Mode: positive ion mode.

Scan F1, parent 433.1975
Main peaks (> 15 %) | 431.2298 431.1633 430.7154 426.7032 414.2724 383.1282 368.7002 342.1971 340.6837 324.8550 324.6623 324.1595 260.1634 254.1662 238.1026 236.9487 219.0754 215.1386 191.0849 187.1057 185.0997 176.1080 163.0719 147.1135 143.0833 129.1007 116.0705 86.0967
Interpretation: Low-mass fragments fit 116.0705 C5H10NO2+, 86.0967 C5H12N+. Retention 232 s.

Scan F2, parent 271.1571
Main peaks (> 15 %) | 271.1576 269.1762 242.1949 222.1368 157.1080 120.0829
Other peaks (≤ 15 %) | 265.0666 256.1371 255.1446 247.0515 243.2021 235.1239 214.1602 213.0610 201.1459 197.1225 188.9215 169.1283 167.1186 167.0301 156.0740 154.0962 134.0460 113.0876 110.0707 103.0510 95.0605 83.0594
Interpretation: Low-mass fragments fit 95.0605 C5H7N2+, 83.0594 C4H7N2+. Retention 224 s.

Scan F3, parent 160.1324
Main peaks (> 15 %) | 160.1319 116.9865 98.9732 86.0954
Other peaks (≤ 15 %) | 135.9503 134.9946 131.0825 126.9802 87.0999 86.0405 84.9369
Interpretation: Tentative composition C8H18NO2+. This scan alone may not settle the call. Retention 225 s.
Peak formulas, by exact mass: 86.0954 C5H12N+ loss of C3H6O2; 160.1319 C8H18NO2+ precursor

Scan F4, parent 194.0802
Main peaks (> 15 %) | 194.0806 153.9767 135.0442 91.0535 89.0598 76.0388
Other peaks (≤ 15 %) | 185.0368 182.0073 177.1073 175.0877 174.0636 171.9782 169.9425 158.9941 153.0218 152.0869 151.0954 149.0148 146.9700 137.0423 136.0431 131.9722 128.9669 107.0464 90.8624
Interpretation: Tentatively Phenylacetylglycine, O=C(O)CNC(=O)Cc1ccccc1 (C10H11NO3, [M+H]+). Retention 225 s.
Peak formulas, by exact mass: 76.0388 C2H6NO2+; 89.0598 C4H9O2+; 91.0535 C7H7+; 135.0442 C8H7O2+ loss of C2H5NO; 194.0806 C10H12NO3+ precursor
Ranked candidates for C10H11NO3 [M+H]+: Phenylacetylglycine, O=C(O)CNC(=O)Cc1ccccc1 0.50; none of these 0.50

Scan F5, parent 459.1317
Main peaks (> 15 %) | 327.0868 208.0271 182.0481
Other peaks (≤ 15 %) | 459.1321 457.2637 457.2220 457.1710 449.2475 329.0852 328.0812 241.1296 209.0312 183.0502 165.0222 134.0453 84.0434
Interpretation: Likely CSc1nc(NC(=O)NC(C(=O)O)C(C)O)c2ncn(C3OC(CO)C(O)C3O)c2n1 (C16H22N6O8S, [M+H]+). Retention 237 s.
Peak formulas, by exact mass: 84.0434 C4H6NO+; 134.0453 C5H4N5+; 165.0222 C6H5N4S+
Ranked candidates for C16H22N6O8S [M+H]+: CSc1nc(NC(=O)NC(C(=O)O)C(C)O)c2ncn(C3OC(CO)C(O)C3O)c2n1 0.72; none of these 0.28

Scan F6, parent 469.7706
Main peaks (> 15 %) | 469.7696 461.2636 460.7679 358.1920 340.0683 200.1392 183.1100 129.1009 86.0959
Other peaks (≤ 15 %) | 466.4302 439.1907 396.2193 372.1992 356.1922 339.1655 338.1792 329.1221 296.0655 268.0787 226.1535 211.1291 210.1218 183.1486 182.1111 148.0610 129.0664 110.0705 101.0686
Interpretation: Low-mass fragments fit 86.0959 C5H12N+. Retention 219 s.

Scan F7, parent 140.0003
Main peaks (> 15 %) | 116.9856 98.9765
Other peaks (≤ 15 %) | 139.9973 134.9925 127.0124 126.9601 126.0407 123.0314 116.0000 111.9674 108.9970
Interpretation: Likely inorganic or metal-containing ion. Retention 217 s.

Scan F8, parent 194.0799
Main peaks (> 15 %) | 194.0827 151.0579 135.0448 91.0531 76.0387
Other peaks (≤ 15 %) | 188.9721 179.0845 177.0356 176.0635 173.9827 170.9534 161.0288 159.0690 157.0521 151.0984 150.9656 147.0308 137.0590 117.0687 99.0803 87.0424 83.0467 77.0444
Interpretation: Tentatively Phenylacetylglycine, O=C(O)CNC(=O)Cc1ccccc1 or a related isomer (C10H11NO3, [M+H]+). Retention 226 s.
Peak formulas, by exact mass: 76.0387 C2H6NO2+; 87.0424 C4H7O2+; 91.0531 C7H7+; 117.0687 C9H9+ loss of CH3NO3; 137.0590 C8H9O2+ loss of C2H3NO; 147.0308 C8H5NO2+•; 157.0521 C10H7NO+•
Ranked candidates for C10H11NO3 [M+H]+: Phenylacetylglycine, O=C(O)CNC(=O)Cc1ccccc1 0.42; none of these 0.58

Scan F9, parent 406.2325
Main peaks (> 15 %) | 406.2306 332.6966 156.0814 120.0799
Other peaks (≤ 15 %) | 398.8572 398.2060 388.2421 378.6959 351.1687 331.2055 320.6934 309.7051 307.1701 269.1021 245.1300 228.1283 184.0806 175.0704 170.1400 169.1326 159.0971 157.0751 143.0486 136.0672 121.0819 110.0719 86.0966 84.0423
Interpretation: Tentative composition C21H32N3O5+. This scan alone may not settle the call. Retention 223 s.

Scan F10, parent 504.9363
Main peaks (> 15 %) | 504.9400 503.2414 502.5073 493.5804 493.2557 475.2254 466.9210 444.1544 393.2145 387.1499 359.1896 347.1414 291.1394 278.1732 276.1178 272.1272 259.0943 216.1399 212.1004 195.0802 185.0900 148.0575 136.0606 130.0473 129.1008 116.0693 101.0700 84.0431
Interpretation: Low-mass fragments fit 116.0693 C5H10NO2+, 101.0700 C4H9N2O+. Retention 229 s.

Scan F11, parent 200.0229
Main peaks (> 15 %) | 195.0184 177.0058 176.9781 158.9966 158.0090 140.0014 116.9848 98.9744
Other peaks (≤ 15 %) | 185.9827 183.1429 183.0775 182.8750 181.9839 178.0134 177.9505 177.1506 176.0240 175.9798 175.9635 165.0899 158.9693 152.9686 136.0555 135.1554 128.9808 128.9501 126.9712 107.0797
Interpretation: Reads as calcium adduct ion (CaC6H10NO4+). This scan alone may not settle the call. Retention 233 s.

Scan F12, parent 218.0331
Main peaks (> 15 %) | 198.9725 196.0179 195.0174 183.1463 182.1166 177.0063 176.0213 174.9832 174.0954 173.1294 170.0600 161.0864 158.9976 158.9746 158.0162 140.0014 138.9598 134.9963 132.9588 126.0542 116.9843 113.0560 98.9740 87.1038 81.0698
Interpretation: Mass differences fit C2H2O to 176.0213. Retention 222 s.

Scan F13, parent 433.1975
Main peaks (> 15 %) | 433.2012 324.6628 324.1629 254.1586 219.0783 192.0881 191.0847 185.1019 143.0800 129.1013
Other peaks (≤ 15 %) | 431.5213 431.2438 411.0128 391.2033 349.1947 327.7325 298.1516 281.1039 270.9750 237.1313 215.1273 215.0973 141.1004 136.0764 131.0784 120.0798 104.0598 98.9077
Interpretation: Low-mass fragments fit 143.0800 C6H11N2O2+, 120.0798 C8H10N+. Retention 231 s.

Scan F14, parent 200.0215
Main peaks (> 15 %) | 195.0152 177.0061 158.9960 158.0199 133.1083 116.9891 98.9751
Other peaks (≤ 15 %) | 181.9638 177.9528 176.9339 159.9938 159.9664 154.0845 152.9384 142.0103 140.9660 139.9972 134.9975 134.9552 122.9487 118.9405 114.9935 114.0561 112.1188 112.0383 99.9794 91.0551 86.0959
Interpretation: Reads as calcium adduct ion (CaC6H10NO4+). This scan alone may not settle the call. Retention 228 s.

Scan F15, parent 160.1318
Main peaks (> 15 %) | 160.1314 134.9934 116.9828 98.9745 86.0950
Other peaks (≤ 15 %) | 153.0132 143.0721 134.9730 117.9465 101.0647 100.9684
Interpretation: Tentative composition C8H18NO2+. This scan alone may not settle the call. Retention 224 s.

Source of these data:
Organism or sample type: Mus musculus
Instrument: maXis
Health: autism spectrum disorder model
Data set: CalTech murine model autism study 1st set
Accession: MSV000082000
